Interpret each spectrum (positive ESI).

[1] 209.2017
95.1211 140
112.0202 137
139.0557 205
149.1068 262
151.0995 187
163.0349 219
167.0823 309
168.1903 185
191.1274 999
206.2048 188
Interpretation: The ion is C13H25N2+. A better scan would help confirm this. Much of the strong signal is not assigned to this ion. RT = 4634 s

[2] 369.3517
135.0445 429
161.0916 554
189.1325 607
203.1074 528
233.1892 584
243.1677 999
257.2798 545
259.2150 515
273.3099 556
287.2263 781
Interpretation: The ion is C27H45+. A better scan would help confirm this. Much of the strong signal is not assigned to this ion. RT = 4687 s

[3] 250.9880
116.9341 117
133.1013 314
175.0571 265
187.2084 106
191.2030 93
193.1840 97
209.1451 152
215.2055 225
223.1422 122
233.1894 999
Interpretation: Reads as inorganic or metal-containing ion. A better scan would help confirm this. RT = 4686 s

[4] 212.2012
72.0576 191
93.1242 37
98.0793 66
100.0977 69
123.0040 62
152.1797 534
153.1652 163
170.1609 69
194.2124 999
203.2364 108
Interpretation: Ion formula probably C13H26NO+. Much of the strong signal is not assigned to this ion. RT = 4677 s

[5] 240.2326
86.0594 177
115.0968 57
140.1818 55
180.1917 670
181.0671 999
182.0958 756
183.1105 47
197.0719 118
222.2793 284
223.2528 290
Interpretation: The ion is C15H30NO+. A better scan would help confirm this. Much of the strong signal is not assigned to this ion. RT = 4665 s

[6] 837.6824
146.9821 105 C2H5NaO4P+
184.0737 30
614.6242 23
654.6171 999
778.6093 437 C44H86NNaO6P+
837.6849 31 C47H95N2NaO6P+ precursor
Interpretation: Probably SM 42:1;O2, C47H95N2O6P, as [M+Na]+. RT = 4691 s

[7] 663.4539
284.3319 47
340.3950 45
356.3897 22
439.2027 61 C26H32O4P+
495.2662 786 C30H40O4P+
551.3293 999 C34H48O4P+
607.3921 467 C38H56O4P+
663.4537 70 C42H64O4P+ precursor
Interpretation: Likely Tris(2,4-di-tert-butylphenyl)phosphate, CC(C)(C)c1ccc(OP(=O)(Oc2ccc(C(C)(C)C)cc2C(C)(C)C)Oc2ccc(C(C)(C)C)cc2C(C)(C)C)c(C(C)(C)C)c1 (C42H63O4P, [M+H]+). Class: Organic phosphoric acids and derivatives. RT = 4681 s.
Structure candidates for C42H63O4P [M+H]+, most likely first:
  Tris(2,4-di-tert-butylphenyl)phosphate, CC(C)(C)c1ccc(OP(=O)(Oc2ccc(C(C)(C)C)cc2C(C)(C)C)Oc2ccc(C(C)(C)C)cc2C(C)(C)C)c(C(C)(C)C)c1: 0.80
  tris(3,5-ditert-butylphenyl) phosphate, CC(C)(C)c1cc(OP(=O)(Oc2cc(C(C)(C)C)cc(C(C)(C)C)c2)Oc2cc(C(C)(C)C)cc(C(C)(C)C)c2)cc(C(C)(C)C)c1: 0.04
  other: 0.16

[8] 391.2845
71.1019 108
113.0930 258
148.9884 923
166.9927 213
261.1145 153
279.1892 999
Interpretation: Ion formula probably C24H39O4+. Much of the strong signal is not assigned to this ion. RT = 4645 s

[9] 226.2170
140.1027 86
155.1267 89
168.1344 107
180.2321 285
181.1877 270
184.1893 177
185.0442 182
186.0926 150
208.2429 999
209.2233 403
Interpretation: Ion formula probably C14H28NO+. Another ion of the same compound would help confirm this. Much of the strong signal is not assigned to this ion. RT = 4710 s

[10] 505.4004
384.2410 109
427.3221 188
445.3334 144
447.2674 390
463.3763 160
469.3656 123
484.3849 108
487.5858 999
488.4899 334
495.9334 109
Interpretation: Ion formula probably C30H53N2O4+. A better scan would help confirm this. Much of the strong signal is not assigned to this ion. RT = 4656 s

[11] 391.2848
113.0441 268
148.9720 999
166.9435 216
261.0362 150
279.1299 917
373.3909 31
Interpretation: Ion formula probably C24H39O4+. A better scan would help confirm this. Much of the strong signal is not assigned to this ion. RT = 4707 s

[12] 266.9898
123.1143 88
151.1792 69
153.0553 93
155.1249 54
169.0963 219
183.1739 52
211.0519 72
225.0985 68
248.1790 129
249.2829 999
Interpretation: Reads as inorganic or metal-containing ion. A better scan would help confirm this. RT = 4639 s

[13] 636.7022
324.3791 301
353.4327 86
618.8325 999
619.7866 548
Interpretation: Ion formula probably C43H90NO+. A better scan would help confirm this. RT = 4643 s

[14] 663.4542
439.2033 136 C26H32O4P+
495.2664 999 C30H40O4P+
551.3297 708 C34H48O4P+
607.3923 185 C38H56O4P+
663.4601 22 C42H64O4P+ precursor
Interpretation: Likely Tris(2,4-di-tert-butylphenyl)phosphate, CC(C)(C)c1ccc(OP(=O)(Oc2ccc(C(C)(C)C)cc2C(C)(C)C)Oc2ccc(C(C)(C)C)cc2C(C)(C)C)c(C(C)(C)C)c1 (C42H63O4P, [M+H]+). Class: Organic phosphoric acids and derivatives. RT = 4743 s.
Structure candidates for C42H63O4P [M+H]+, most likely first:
  Tris(2,4-di-tert-butylphenyl)phosphate, CC(C)(C)c1ccc(OP(=O)(Oc2ccc(C(C)(C)C)cc2C(C)(C)C)Oc2ccc(C(C)(C)C)cc2C(C)(C)C)c(C(C)(C)C)c1: 0.80
  tris(3,5-ditert-butylphenyl) phosphate, CC(C)(C)c1cc(OP(=O)(Oc2cc(C(C)(C)C)cc(C(C)(C)C)c2)Oc2cc(C(C)(C)C)cc(C(C)(C)C)c2)cc(C(C)(C)C)c1: 0.04
  other: 0.16

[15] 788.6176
184.0286 999 C8H9O3P+•
184.9909 47
420.4052 64
524.6033 22
647.6737 40
770.9886 101
Interpretation: Ion formula probably C44H87NO8P+. Class: Glycerophospholipids. RT = 4712 s

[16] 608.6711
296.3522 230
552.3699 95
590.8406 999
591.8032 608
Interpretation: Ion formula probably C41H86NO+. A better scan would help confirm this. RT = 4655 s

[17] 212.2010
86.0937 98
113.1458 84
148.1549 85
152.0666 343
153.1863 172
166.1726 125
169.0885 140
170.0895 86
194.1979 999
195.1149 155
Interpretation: Ion formula probably C13H26NO+. A better scan would help confirm this. Much of the strong signal is not assigned to this ion. RT = 4738 s

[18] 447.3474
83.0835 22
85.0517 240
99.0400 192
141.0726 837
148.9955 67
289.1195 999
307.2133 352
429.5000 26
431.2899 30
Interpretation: Ion formula probably C28H47O4+. Another ion of the same compound would help confirm this. Much of the strong signal is not assigned to this ion. RT = 4636 s

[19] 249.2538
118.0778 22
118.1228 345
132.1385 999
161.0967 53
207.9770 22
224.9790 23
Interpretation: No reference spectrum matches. No formula scored well. Fragments with one fitting formula: 132.1385 C7H18NO+, 118.1228 C6H16NO+. RT = 4645 s

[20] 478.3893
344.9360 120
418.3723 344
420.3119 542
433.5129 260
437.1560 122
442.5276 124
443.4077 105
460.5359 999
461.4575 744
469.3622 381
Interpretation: Ion formula probably C29H52NO4+. Much of the strong signal is not assigned to this ion. RT = 4716 s

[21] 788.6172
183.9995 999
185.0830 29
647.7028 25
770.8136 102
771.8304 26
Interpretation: Ion formula probably C44H87NO8P+. A better scan would help confirm this. RT = 4650 s

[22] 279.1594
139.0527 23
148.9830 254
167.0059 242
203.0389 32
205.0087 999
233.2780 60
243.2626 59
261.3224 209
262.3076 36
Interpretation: The ion is C16H23O4+. A better scan would help confirm this. Much of the strong signal is not assigned to this ion. RT = 4694 s

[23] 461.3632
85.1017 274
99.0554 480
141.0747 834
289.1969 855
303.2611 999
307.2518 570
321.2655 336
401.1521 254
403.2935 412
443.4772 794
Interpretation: The ion is C29H49O4+. A better scan would help confirm this. Much of the strong signal is not assigned to this ion. RT = 4696 s

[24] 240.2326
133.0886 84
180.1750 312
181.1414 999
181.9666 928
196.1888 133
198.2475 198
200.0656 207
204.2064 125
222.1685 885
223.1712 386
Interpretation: Ion formula probably C15H30NO+. Much of the strong signal is not assigned to this ion. RT = 4730 s

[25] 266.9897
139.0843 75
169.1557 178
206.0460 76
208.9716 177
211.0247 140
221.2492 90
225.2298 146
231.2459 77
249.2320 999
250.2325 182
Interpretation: Reads as inorganic or metal-containing ion. A better scan would help confirm this. RT = 4701 s

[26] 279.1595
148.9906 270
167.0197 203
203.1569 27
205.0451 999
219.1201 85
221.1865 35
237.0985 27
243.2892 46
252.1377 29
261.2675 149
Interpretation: The ion is C16H23O4+. A better scan would help confirm this. Much of the strong signal is not assigned to this ion. RT = 4629 s

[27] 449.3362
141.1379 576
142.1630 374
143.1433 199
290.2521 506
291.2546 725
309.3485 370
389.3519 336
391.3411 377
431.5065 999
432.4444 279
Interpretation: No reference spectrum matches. No formula scored well. Fragments with one fitting formula: 143.1433 C9H19O+. RT = 4737 s

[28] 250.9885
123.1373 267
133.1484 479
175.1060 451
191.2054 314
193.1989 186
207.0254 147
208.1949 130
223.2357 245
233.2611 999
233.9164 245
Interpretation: Reads as inorganic or metal-containing ion. A better scan would help confirm this. RT = 4747 s

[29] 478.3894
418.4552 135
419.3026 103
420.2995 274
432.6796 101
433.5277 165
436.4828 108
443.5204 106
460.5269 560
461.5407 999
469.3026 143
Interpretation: Ion formula probably C29H52NO4+. Much of the strong signal is not assigned to this ion. RT = 4654 s

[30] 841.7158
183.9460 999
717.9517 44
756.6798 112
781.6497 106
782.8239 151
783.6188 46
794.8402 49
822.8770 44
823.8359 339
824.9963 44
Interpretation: Ion formula probably C49H98N2O6P+. A better scan would help confirm this. Much of the strong signal is not assigned to this ion. RT = 4659 s

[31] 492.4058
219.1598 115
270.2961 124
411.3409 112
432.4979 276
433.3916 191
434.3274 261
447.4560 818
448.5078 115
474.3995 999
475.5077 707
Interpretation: Ion formula probably C30H54NO4+. Much of the strong signal is not assigned to this ion. RT = 4669 s

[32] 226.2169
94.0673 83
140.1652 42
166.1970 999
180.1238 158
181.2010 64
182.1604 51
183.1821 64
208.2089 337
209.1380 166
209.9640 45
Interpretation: The ion is C14H28NO+. A better scan would help confirm this. Much of the strong signal is not assigned to this ion. RT = 4647 s

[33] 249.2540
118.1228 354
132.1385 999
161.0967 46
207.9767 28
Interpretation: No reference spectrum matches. No formula scored well. Fragments with one fitting formula: 132.1385 C7H18NO+, 118.1228 C6H16NO+. RT = 4707 s

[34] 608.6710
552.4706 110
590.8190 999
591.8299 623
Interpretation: Ion formula probably C41H86NO+. RT = 4717 s

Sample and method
Source: Homo sapiens
Instrument: LTQ Orbitrap Velos
Time: 48 h
Material: primary lung fibroblasts
Method: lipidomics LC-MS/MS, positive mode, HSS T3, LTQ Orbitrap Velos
Treatment: icMERS-CoV infection
Study: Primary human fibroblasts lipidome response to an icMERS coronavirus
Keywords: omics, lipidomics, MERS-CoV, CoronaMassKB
